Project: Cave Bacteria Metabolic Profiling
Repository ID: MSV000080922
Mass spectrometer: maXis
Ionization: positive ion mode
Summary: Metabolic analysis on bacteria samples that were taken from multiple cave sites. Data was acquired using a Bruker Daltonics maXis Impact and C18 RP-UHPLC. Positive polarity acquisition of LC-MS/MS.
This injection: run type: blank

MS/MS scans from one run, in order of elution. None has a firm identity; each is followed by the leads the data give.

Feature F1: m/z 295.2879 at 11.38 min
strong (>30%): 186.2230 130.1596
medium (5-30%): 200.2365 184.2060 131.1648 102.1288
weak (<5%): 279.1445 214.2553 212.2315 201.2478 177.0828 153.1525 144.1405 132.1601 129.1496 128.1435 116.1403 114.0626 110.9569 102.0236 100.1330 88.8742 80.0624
Tentative formulas, best first: C17H35N4+ (64% of fragment height). Fragments with one fitting formula: 130.1596 C8H20N+, 102.1288 C6H16N+.

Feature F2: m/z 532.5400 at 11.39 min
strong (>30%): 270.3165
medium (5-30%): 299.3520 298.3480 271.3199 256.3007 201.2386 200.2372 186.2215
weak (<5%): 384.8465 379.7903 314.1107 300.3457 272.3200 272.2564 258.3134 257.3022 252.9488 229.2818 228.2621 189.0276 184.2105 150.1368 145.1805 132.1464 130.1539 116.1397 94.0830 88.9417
Tentative formulas, best first: C36H70NO+ (48% of fragment height).

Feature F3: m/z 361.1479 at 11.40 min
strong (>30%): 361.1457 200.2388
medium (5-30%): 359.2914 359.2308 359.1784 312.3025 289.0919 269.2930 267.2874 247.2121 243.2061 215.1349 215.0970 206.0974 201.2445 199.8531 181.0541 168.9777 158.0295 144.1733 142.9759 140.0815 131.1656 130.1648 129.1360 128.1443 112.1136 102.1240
Fragments with one fitting formula: 144.1733 C9H22N+, 128.1443 C8H18N+, 112.1136 C7H14N+.

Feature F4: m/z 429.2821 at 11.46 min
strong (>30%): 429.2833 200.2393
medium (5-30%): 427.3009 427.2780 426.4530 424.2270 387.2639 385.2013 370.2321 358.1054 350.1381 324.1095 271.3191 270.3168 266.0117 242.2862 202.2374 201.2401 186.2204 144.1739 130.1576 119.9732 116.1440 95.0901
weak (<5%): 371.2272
Fragments with one fitting formula: 144.1739 C9H22N+, 130.1576 C8H20N+, 116.1440 C7H18N+.

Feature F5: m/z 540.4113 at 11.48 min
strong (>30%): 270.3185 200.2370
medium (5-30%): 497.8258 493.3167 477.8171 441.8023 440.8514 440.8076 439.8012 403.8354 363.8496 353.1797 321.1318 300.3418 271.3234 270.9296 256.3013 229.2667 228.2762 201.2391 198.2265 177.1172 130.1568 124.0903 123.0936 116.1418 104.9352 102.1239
Fragments with one fitting formula: 123.0936 C7H11N2+, 116.1418 C7H18N+.

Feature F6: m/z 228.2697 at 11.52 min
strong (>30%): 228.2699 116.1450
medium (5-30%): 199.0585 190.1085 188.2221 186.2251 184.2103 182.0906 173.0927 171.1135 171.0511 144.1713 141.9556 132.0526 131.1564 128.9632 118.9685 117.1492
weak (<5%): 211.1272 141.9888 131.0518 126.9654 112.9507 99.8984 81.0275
Tentative composition C15H34N+. A better scan would help confirm this.

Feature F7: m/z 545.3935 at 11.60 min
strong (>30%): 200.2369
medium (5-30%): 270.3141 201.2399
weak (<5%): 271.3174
Tentative formulas, best first: C32H53N2O5+ (69% of fragment height).

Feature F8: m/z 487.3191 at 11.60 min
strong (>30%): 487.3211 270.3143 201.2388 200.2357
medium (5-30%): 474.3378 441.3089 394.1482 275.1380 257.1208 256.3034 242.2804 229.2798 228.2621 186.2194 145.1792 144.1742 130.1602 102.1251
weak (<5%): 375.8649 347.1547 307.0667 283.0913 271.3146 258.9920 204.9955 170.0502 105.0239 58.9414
Fragments with one fitting formula: 144.1742 C9H22N+, 130.1602 C8H20N+.

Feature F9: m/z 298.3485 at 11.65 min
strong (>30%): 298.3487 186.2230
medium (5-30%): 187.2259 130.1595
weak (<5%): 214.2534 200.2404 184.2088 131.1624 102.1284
Tentative formulas, best first: C20H44N+ (43% of fragment height). Fragments with one fitting formula: 130.1595 C8H20N+, 102.1284 C6H16N+.

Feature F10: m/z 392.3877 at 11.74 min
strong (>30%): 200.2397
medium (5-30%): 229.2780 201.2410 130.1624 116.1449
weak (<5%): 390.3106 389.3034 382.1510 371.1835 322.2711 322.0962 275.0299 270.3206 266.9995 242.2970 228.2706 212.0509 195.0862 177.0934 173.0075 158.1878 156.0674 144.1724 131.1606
Tentative formulas, best first: C26H50NO+ (35% of fragment height). Fragments with one fitting formula: 116.1449 C7H18N+.

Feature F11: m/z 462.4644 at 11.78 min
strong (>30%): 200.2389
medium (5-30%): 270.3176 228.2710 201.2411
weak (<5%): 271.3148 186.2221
Tentative formulas, best first: C31H60NO+ (49% of fragment height). Under C31H60NO+: fragments: 270.3176 C18H40N+, 228.2710 C15H34N+.

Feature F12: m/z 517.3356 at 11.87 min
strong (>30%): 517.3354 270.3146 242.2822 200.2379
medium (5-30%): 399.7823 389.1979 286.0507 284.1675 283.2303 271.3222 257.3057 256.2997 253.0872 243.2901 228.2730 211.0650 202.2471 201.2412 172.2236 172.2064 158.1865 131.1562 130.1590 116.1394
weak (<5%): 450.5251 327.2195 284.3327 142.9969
Fragments with one fitting formula: 172.2064 C11H26N+, 142.9969 C5H3O5+, 131.1562 C7H19N2+, 130.1590 C8H20N+.

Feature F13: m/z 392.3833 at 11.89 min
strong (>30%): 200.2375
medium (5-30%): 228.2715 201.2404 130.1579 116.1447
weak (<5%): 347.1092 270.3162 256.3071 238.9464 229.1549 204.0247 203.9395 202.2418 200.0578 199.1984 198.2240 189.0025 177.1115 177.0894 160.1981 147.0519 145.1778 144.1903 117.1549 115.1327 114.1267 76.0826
Fragments with one fitting formula: 130.1579 C8H20N+, 116.1447 C7H18N+.

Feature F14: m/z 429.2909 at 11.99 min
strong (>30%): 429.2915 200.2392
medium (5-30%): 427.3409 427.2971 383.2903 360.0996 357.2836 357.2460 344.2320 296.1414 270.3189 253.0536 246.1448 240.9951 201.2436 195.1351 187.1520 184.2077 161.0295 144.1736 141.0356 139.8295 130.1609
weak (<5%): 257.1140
Fragments with one fitting formula: 144.1736 C9H22N+, 130.1609 C8H20N+.

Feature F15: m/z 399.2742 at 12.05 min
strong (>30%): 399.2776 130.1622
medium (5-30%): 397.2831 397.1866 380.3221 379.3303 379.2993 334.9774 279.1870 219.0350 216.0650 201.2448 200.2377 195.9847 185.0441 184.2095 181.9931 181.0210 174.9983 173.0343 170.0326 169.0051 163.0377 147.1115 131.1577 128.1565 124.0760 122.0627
Fragments with one fitting formula: 147.1115 C6H15N2O2+.

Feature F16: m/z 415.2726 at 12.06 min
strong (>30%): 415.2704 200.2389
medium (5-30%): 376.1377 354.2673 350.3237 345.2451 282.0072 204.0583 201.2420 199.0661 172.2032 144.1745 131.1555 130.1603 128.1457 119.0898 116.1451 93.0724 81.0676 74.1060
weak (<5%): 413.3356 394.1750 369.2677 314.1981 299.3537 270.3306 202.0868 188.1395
Fragments with one fitting formula: 144.1745 C9H22N+, 131.1555 C7H19N2+, 130.1603 C8H20N+, 116.1451 C7H18N+.

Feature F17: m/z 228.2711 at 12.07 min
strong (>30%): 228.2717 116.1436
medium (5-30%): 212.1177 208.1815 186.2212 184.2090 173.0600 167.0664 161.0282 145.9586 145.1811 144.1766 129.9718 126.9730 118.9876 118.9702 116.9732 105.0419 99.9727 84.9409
Tentative composition C15H34N+. A better scan would help confirm this.

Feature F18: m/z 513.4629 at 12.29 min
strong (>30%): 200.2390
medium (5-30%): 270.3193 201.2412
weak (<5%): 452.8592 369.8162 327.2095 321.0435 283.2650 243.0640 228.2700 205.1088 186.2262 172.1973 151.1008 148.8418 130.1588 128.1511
Tentative formulas, best first: C30H61N2O4+ (50% of fragment height).

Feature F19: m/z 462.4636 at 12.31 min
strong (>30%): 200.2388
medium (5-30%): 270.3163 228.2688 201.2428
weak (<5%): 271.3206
Tentative formulas, best first: C31H60NO+ (60% of fragment height). Under C31H60NO+: main product ions: 270.3163 C18H40N+, 228.2688 C15H34N+.
